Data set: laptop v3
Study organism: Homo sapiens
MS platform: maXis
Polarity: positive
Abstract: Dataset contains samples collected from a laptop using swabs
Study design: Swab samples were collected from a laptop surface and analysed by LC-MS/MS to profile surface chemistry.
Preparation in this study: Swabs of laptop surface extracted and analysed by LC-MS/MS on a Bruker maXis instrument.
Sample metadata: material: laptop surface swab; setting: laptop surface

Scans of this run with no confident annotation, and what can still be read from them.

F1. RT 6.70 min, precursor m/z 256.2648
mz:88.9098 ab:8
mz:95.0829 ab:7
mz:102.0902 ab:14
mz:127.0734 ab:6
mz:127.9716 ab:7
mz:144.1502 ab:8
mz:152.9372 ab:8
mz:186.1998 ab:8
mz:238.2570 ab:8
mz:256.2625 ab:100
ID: Best ion formula, uncertain: C16H34NO+. A better scan would help confirm this.

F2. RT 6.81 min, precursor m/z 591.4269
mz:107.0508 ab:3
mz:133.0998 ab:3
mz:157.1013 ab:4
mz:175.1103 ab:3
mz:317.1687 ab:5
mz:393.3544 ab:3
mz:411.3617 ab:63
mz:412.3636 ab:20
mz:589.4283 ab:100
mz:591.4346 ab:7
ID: Best ion formula, uncertain: C35H59O7+. Some main peaks are unassigned, so the spectrum may be mixed.

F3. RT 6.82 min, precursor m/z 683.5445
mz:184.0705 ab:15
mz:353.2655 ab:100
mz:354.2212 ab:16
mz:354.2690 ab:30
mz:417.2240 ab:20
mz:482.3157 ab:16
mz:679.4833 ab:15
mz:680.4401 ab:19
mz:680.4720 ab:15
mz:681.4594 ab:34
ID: Composition C38H76NaO8+; not identified further. A better scan would help confirm this. Some main peaks are unassigned, so the spectrum may be mixed.

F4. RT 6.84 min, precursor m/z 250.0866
mz:150.0516 ab:15
mz:151.0553 ab:14
mz:152.0674 ab:15
mz:176.0620 ab:100 = C14H8+•
mz:177.0683 ab:49
mz:178.0816 ab:16
mz:202.0619 ab:19
mz:203.0728 ab:90 = C15H9N+•
mz:204.0804 ab:70 = C15H10N+ (loss of CH2O2)
mz:232.0745 ab:33 = C16H10NO+ (loss of H2O)
ID: Likely formula C16H11NO2 ([M+H]+, ion C16H12NO2+). A better scan would help confirm this.
Possible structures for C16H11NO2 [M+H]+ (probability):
- 2-Cyano-3,3-diphenylacrylic acid, N#CC(C(=O)O)=C(c1ccccc1)c1ccccc1 18%
- none of these 82%

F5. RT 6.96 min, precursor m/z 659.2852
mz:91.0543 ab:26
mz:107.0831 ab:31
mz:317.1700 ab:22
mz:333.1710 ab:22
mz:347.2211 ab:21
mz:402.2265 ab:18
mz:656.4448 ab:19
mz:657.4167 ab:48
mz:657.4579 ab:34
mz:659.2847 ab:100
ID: Best ion formula, uncertain: C33H50NaO8P2+. This ion alone may not settle the call.

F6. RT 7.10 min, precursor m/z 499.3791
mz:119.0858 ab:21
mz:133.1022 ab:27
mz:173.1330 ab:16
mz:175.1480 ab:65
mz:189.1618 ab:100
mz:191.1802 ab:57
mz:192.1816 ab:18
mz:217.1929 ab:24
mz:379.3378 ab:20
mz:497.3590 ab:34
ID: Composition C32H51O4+; not identified further. A better scan would help confirm this.

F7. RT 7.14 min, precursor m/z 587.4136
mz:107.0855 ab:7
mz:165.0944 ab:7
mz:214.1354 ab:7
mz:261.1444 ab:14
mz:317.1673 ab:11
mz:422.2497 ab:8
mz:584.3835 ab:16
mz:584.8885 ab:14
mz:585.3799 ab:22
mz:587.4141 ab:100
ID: Low-mass fragments fit 107.0855 C8H11+.

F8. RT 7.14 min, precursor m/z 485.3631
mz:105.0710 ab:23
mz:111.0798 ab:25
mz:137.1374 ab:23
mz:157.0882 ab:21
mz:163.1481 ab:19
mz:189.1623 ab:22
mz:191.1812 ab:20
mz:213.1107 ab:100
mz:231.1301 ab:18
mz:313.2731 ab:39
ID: Best ion formula, uncertain: C31H49O4+.

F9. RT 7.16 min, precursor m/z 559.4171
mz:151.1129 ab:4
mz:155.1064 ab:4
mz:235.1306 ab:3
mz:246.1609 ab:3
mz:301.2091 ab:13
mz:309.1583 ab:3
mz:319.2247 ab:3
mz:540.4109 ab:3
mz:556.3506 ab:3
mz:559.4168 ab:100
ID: No confident match or formula.

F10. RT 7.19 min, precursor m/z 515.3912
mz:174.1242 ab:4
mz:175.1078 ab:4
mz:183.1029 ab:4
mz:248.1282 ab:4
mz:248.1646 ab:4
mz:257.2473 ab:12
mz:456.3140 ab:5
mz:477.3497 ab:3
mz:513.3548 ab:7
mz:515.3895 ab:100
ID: No confident match or formula.

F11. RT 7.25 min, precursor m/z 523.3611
mz:109.1020 ab:3 = C8H13+
mz:209.0766 ab:7
mz:211.0949 ab:32 = C9H16NaO4+
mz:257.2520 ab:5
mz:267.1212 ab:4
mz:313.2732 ab:19 = C19H37O3+
mz:314.2799 ab:6
mz:335.2643 ab:4
mz:521.3480 ab:22
mz:523.3611 ab:100 = precursor
ID: Best ion formula, uncertain: C28H52NaO7+.

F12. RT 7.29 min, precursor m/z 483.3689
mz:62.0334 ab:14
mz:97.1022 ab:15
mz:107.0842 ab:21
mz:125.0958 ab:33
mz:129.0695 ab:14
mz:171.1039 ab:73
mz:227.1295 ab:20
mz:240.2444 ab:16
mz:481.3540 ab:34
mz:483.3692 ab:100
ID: Low-mass fragments fit 129.0695 C10H9+.

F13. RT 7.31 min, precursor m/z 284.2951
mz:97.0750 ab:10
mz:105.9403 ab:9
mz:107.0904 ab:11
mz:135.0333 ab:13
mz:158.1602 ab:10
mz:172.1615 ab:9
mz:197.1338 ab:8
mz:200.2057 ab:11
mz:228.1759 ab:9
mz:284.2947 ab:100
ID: Best ion formula, uncertain: C18H38NO+. A better scan would help confirm this.

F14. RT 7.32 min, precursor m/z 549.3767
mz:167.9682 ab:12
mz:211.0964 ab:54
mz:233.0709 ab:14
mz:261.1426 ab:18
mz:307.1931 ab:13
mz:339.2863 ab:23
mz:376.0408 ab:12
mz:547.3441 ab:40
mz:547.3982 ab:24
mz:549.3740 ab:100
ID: No annotation.

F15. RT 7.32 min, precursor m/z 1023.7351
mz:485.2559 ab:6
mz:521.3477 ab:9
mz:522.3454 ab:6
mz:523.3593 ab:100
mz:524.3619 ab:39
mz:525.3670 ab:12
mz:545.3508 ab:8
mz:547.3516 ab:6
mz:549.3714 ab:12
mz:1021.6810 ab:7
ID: Best ion formula, uncertain: C56H104NaO14+. A better scan would help confirm this. Some main peaks are unassigned, so the spectrum may be mixed.

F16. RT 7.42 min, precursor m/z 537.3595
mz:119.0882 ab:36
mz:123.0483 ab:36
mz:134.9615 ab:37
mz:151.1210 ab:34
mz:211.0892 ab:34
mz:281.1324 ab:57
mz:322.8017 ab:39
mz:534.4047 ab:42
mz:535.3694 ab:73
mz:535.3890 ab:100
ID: Not annotated.

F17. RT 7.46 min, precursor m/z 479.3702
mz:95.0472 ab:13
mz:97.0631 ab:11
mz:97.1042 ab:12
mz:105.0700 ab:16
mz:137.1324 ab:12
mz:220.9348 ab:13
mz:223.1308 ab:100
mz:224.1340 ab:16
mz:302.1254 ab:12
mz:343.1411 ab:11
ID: Low-mass fragments fit 137.1324 C10H17+, 105.0700 C8H9+.

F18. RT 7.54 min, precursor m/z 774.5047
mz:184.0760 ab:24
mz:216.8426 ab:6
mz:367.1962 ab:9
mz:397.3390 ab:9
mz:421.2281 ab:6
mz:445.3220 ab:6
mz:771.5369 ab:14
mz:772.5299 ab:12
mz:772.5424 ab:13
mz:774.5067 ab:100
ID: A weak lead: PC 36:7;O, C44H74NO9P, [M+H-H2O]+.

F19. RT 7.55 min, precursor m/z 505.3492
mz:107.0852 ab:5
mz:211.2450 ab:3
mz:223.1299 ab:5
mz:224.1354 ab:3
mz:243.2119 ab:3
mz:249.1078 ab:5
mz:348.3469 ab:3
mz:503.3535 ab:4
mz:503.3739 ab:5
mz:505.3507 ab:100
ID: Best ion formula, uncertain: C30H49O6+. A better scan would help confirm this.

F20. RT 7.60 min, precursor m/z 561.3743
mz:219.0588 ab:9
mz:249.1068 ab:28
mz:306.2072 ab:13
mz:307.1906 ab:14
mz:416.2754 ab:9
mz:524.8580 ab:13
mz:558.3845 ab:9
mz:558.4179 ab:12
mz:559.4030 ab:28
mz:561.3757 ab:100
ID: No confident match or formula.

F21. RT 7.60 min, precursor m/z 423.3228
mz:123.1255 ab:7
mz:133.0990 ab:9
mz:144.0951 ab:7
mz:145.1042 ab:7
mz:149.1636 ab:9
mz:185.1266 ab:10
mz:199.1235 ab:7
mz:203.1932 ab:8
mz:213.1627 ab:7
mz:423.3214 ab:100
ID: Best ion formula, uncertain: C27H44NaO2+. This ion alone may not settle the call.

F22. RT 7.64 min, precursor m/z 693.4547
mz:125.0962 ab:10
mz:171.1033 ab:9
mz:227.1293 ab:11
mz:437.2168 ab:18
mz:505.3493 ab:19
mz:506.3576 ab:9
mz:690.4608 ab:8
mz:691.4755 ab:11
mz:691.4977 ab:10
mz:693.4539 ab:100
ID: Composition C37H66NaO10+; not identified further. A better scan would help confirm this.

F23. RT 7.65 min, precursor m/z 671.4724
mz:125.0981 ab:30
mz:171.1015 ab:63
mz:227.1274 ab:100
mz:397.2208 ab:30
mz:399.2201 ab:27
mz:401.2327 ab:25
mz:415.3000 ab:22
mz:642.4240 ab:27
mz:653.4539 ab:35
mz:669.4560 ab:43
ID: Composition C37H67O10+; not identified further. A better scan would help confirm this.

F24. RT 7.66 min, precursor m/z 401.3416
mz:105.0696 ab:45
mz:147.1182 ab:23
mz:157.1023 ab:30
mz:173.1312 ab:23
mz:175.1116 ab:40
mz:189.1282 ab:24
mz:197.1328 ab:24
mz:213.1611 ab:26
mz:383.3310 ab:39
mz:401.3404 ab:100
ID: Composition C27H45O2+; not identified further. A better scan would help confirm this.

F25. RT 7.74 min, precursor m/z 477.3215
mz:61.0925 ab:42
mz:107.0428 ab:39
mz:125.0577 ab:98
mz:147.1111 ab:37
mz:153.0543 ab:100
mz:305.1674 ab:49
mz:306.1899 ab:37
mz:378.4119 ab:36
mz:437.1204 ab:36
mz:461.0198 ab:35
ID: Best ion formula, uncertain: C28H45O6+. A better scan would help confirm this.

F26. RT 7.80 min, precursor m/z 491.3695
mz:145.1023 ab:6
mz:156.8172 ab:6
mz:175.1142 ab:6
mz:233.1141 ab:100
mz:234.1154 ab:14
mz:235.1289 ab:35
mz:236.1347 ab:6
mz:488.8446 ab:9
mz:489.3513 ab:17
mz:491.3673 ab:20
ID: Best ion formula, uncertain: C30H51O5+. A better scan would help confirm this. Some main peaks are unassigned, so the spectrum may be mixed.

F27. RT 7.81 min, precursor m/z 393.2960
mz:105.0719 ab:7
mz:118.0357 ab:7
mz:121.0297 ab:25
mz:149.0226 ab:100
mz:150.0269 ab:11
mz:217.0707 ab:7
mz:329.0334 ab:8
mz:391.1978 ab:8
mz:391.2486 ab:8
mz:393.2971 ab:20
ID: Best ion formula, uncertain: C22H42NaO4+. This ion alone may not settle the call.

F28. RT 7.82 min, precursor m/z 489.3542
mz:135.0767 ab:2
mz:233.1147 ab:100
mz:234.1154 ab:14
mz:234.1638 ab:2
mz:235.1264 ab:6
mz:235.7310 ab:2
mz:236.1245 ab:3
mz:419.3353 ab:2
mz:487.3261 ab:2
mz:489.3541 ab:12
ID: Best ion formula, uncertain: C30H49O5+. A better scan would help confirm this. Some main peaks are unassigned, so the spectrum may be mixed.

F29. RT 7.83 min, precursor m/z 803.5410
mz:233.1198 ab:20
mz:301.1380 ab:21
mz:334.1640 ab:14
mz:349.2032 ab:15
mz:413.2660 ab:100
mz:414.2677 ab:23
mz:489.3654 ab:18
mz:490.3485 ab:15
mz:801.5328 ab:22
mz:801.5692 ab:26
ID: Best ion formula, uncertain: C48H76NaO8+. A better scan would help confirm this.

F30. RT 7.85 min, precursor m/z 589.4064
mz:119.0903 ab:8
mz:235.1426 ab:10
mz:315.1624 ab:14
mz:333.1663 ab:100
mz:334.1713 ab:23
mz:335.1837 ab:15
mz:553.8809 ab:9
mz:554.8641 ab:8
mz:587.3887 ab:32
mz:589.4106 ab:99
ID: Best ion formula, uncertain: C35H57O7+. A better scan would help confirm this.
